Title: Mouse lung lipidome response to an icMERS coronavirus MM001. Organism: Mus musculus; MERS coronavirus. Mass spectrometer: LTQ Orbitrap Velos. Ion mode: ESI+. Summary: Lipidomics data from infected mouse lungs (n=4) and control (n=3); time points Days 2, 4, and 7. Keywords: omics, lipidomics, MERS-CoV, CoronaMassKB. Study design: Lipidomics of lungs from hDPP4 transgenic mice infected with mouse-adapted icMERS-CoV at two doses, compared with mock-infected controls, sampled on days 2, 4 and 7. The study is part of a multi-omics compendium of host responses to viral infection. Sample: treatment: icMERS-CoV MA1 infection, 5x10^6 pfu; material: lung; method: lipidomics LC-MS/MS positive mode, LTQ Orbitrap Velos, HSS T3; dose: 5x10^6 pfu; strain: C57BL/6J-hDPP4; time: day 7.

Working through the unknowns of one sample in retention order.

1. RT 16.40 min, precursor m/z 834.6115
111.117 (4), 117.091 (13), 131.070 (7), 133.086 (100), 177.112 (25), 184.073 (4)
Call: C41H88NO15+; most likely C41H84O15 as [M+NH4]+. No structure assigned.
Structure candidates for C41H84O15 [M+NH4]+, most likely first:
CCCCCCCCCCCCCOCCOCCOCCOCCOCCOCCOCCOCCOCCOCCOCCOCCOCCOCCO: 0.30
CC(C)CCCCCCCCCCOCCOCCOCCOCCOCCOCCOCCOCCOCCOCCOCCOCCOCCOCCO: 0.09
something else: 0.61
Annotated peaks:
177.112: C8H17O4+
133.086: C6H13O3+
131.070: C6H11O3+
117.091: C6H13O2+
111.117: C8H15+

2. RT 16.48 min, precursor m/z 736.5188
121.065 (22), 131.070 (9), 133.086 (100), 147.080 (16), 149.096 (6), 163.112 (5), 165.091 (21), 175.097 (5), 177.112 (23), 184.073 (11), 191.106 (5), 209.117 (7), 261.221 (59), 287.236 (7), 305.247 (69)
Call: C38H74NO12+; most likely C38H70O12 as [M+NH4]+. No structure assigned.
Structure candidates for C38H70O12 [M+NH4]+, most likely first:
CCCCCCCCCCc1ccc(OCCOCCOCCOCCOCCOCCOCCOCCOCCOCCOCCO)cc1 (in silico): 0.21
something else: 0.79
Annotated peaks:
305.247: C20H33O2+
287.236: C20H31O+
261.221: C18H29O+
209.117: C12H17O3+
191.106: C12H15O2+
184.073: C9H12O4+•
177.112: C8H17O4+
175.097: C8H15O4+
165.091: C10H13O2+
163.112: C11H15O+
149.096: C10H13O+
147.080: C10H11O+
133.086: C6H13O3+
131.070: C6H11O3+
121.065: C8H9O+

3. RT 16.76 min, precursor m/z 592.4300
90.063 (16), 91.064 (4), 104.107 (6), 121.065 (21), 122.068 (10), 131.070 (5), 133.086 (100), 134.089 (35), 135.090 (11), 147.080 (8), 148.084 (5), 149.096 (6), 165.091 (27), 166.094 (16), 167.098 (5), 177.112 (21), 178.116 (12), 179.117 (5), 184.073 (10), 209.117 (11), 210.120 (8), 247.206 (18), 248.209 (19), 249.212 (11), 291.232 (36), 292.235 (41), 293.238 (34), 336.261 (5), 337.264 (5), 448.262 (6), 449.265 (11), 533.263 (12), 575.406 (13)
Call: Mass differences fit NH3 to 575.406. Small ions: 104.107 C5H14NO+. Formula: undetermined. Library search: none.

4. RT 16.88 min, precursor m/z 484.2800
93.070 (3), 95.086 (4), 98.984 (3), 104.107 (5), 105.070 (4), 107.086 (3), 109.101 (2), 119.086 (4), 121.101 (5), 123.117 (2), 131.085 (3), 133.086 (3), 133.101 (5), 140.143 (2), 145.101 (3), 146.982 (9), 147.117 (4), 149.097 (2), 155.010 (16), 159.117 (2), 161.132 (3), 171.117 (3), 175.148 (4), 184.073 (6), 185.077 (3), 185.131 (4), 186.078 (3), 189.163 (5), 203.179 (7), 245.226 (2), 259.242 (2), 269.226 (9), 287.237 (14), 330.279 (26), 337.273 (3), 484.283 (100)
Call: Small ions: 171.117 C13H15+, 161.132 C12H17+, 159.117 C12H15+, 147.117 C11H15+, 145.101 C11H13+, 140.143 C9H18N+, 133.101 C10H13+, 131.085 C10H11+, 123.117 C9H15+, 121.101 C9H13+, 119.086 C9H11+, 109.101 C8H13+, 107.086 C8H11+, 105.070 C8H9+, 104.107 C5H14NO+, 95.086 C7H11+, 93.070 C7H9+. Possible markers: 104.107 (choline). Formula: undetermined. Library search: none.

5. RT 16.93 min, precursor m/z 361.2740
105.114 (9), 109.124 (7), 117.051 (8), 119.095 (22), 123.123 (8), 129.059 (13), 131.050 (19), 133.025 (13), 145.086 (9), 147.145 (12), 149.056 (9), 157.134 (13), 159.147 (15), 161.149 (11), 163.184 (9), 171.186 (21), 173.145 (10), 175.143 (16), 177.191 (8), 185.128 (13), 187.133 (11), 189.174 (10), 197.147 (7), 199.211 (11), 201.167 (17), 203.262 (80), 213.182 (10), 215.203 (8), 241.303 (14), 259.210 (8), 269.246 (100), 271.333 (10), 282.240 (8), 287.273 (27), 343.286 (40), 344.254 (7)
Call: Ion formula probably C23H37O3+. Some main peaks are unassigned, so the spectrum may be mixed.

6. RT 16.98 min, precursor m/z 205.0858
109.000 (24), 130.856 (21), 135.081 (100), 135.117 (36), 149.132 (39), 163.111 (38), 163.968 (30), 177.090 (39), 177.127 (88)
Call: Ion formula probably C12H13O3+. This scan alone may not settle the call.

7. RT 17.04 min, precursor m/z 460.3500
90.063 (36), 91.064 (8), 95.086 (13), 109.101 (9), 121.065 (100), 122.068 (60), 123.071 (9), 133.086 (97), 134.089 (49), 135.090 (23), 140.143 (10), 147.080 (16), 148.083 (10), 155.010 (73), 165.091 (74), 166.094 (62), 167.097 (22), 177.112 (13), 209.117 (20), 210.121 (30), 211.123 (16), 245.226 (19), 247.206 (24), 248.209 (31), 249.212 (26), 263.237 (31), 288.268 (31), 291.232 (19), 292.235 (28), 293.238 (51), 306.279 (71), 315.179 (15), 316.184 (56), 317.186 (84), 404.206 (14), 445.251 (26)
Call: Small ions: 140.143 C9H18N+, 109.101 C8H13+, 95.086 C7H11+. Formula: undetermined. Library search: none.

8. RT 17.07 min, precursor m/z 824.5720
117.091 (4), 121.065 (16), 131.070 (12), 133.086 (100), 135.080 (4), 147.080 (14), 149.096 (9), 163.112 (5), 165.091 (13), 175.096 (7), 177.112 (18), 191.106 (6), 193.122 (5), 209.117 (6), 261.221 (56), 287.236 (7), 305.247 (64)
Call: Ion formula probably C42H82NO14+.
Structure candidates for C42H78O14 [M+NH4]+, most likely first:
CCCCCCCCCCc1ccc(OCCOCCOCCOCCOCCOCCOCCOCCOCCOCCOCCOCCOCCO)cc1 (in silico): 0.19
something else: 0.81
Annotated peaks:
305.247: C20H33O2+
287.236: C20H31O+
261.221: C18H29O+
209.117: C12H17O3+
193.122: C12H17O2+
191.106: C12H15O2+
177.112: C8H17O4+
175.096: C8H15O4+
165.091: C10H13O2+
163.112: C11H15O+
149.096: C10H13O+
147.080: C10H11O+
135.080: C9H11O+
133.086: C6H13O3+
131.070: C6H11O3+
121.065: C8H9O+
117.091: C6H13O2+

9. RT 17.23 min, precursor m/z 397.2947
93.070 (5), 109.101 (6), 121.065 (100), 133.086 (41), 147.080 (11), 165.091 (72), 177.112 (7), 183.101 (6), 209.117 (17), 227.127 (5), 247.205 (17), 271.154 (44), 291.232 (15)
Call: [M+H]+ of C23H40O5; a weak lead is nonoxynol 4, CCCCCCCCCc1ccc(OCCOCCOCCOCCO)cc1 or something close to it.
Structure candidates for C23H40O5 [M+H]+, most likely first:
nonoxynol 4, CCCCCCCCCc1ccc(OCCOCCOCCOCCO)cc1: 0.08
CCCCCCC(C)(C)c1ccc(OCCOCCOCCOCCO)cc1: 0.06
something else: 0.86
Annotated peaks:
291.232: C19H31O2+ (C4H10O3 lost)
271.154: C14H23O5+ (C9H18 lost)
247.205: C17H27O+ (C6H14O4 lost)
227.127: C12H19O4+ (C11H22O lost)
209.117: C12H17O3+ (C11H24O2 lost)
183.101: C10H15O3+
165.091: C10H13O2+
147.080: C10H11O+
121.065: C8H9O+
109.101: C8H13+
93.070: C7H9+

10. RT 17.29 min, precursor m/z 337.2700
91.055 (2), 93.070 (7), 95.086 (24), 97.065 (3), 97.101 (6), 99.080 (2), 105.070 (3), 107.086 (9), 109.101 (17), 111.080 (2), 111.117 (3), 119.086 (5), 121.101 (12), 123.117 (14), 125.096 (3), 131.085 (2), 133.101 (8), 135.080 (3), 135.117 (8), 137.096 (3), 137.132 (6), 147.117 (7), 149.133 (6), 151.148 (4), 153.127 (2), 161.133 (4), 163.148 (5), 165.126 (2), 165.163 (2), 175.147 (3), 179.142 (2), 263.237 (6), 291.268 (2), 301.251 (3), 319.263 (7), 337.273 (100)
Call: Probably MG 18:2, C21H38O4, as [M+H-H2O]+.
Annotated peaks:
337.273: precursor
319.263: C21H35O2+ (H2O lost)
301.251: C21H33O+ (2 H2O lost)
291.268: C20H35O+ (CH2O2 lost)
263.237: C18H31O+ (C3H6O2 lost)
175.147: C13H19+ (C8H18O3 lost)
165.163: C12H21+ (C9H16O3 lost)
163.148: C12H19+ (C9H18O3 lost)
161.133: C12H17+ (C9H20O3 lost)
153.127: C10H17O+ (C11H20O2 lost)
151.148: C11H19+ (C10H18O3 lost)
149.133: C11H17+ (C10H20O3 lost)
147.117: C11H15+ (C10H22O3 lost)
137.132: C10H17+
137.096: C9H13O+
135.117: C10H15+
135.080: C9H11O+
133.101: C10H13+
131.085: C10H11+
125.096: C8H13O+
123.117: C9H15+
121.101: C9H13+
119.086: C9H11+
111.117: C8H15+
111.080: C7H11O+
109.101: C8H13+
107.086: C8H11+
105.070: C8H9+
99.080: C6H11O+
97.101: C7H13+
97.065: C6H9O+
95.086: C7H11+
93.070: C7H9+
91.055: C7H7+

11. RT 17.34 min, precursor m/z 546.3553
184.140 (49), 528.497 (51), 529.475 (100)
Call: Ion formula probably C28H53NO7P+. This scan alone may not settle the call. Some main peaks are unassigned, so the spectrum may be mixed.

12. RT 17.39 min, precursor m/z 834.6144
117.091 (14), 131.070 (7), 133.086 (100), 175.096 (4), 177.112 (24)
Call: C41H88NO15+; most likely C41H84O15 as [M+NH4]+. No structure assigned.
Structure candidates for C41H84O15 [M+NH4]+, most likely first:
CCCCCCCCCCCCCOCCOCCOCCOCCOCCOCCOCCOCCOCCOCCOCCOCCOCCOCCO: 0.30
CC(C)CCCCCCCCCCOCCOCCOCCOCCOCCOCCOCCOCCOCCOCCOCCOCCOCCOCCO: 0.09
something else: 0.61
Annotated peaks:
177.112: C8H17O4+
175.096: C8H15O4+
133.086: C6H13O3+
131.070: C6H11O3+
117.091: C6H13O2+

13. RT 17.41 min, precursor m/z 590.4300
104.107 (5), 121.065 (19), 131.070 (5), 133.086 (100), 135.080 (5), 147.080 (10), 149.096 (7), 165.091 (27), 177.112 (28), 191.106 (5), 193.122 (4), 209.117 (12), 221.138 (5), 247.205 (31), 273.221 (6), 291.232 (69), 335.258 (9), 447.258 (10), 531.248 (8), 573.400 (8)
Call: [M+NH4]+ of C31H56O9; a weak lead is CCCCCCCCCc1ccc(OCCOCCOCCOCCOCCOCCOCCOCCO)cc1 or something close to it. Likely class: Phenol ethers.
Structure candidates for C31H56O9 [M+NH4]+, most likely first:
CCCCCCCCCc1ccc(OCCOCCOCCOCCOCCOCCOCCOCCO)cc1: 0.23
CCCCCCC(C)(C)c1ccc(OCCOCCOCCOCCOCCOCCOCCOCCO)cc1: 0.08
CCCCC(CCCC)c1ccc(OCCOCCOCCOCCOCCOCCOCCOCCO)cc1: 0.04
CCC(C)CCC(CC)c1ccc(OCCOCCOCCOCCOCCOCCOCCOCCO)cc1: 0.04
something else: 0.61
Annotated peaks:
573.400: C31H57O9+ (NH3 lost)
447.258: C22H39O9+ (C9H21N lost)
291.232: C19H31O2+
273.221: C19H29O+
247.205: C17H27O+
209.117: C12H17O3+
193.122: C12H17O2+
191.106: C12H15O2+
165.091: C10H13O2+
149.096: C10H13O+
147.080: C10H11O+
135.080: C9H11O+
131.070: C6H11O3+
121.065: C8H9O+

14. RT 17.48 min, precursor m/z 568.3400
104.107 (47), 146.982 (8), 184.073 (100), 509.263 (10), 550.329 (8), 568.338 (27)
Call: Probably LPC 22:6, C30H50NO7P, as [M+H]+.
Annotated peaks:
568.338: precursor
550.329: C30H49NO6P+ (H2O lost)
509.263: C27H42O7P+ (C3H9N lost)
184.073: C5H15NO4P+
104.107: C5H14NO+

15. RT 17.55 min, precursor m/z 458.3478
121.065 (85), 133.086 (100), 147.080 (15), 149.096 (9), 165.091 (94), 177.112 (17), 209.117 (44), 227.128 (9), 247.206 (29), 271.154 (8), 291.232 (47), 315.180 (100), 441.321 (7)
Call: [M+NH4]+ of C25H44O6; a weak lead is CCCCCCC(C)(C)c1ccc(OCCOCCOCCOCCOCCO)cc1 or something close to it. Likely class: Benzene and substituted derivatives.
Structure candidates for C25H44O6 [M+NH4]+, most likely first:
CCCCCCC(C)(C)c1ccc(OCCOCCOCCOCCOCCO)cc1: 0.26
CCCCCCCCCc1ccc(OCCOCCOCCOCCOCCO)cc1: 0.11
CCCCCC(C)(CC)c1ccc(OCCOCCOCCOCCOCCO)cc1: 0.04
CCC(C)CCC(CC)c1ccc(OCCOCCOCCOCCOCCO)cc1: 0.04
something else: 0.55
Annotated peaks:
441.321: C25H45O6+ (NH3 lost)
315.180: C16H27O6+ (C9H21N lost)
271.154: C14H23O5+ (C11H25NO lost)
247.206: C17H27O+
227.128: C12H19O4+
209.117: C12H17O3+
165.091: C10H13O2+
149.096: C10H13O+
147.080: C10H11O+
121.065: C8H9O+
